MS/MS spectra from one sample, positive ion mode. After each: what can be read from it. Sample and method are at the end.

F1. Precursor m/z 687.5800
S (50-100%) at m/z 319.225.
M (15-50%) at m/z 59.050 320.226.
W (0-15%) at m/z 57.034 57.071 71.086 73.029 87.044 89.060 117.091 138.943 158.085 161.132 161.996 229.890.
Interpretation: Low-mass fragments fit 161.132 C12H17+, 89.060 C4H9O2+, 73.029 C3H5O2+, 59.050 C3H7O+, 57.071 C4H9+, 57.034 C3H5O+. Formula: undetermined. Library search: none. Retention time: 6.8 min.

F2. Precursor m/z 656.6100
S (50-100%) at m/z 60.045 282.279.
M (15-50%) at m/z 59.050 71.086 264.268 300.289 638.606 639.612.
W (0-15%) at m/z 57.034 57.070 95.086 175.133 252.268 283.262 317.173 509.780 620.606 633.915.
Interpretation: Low-mass fragments fit 95.086 C7H11+, 71.086 C5H11+, 60.045 C2H6NO+, 59.050 C3H7O+, 57.070 C4H9+, 57.034 C3H5O+. Tentative formulas, best first: C42H78N3O2+ (score 0.29, explains 72%). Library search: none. Retention time: 7.0 min.

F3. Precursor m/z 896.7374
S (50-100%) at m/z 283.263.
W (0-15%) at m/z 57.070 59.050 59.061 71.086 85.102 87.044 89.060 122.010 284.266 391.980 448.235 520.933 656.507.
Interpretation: Low-mass fragments fit 89.060 C4H9O2+, 87.044 C4H7O2+, 85.102 C6H13+, 71.086 C5H11+, 59.050 C3H7O+, 57.070 C4H9+. Formula: undetermined. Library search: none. Retention time: 7.6 min.

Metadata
Source: Homo sapiens
Instrument: Q Exactive
Sample metadata: material: feces; extract: ethanol-water (9:1); method: C18 reverse phase, positive ESI, Q Exactive; time: day 7
Keywords: SEED, untargeted metabolomics, fecal
Accession: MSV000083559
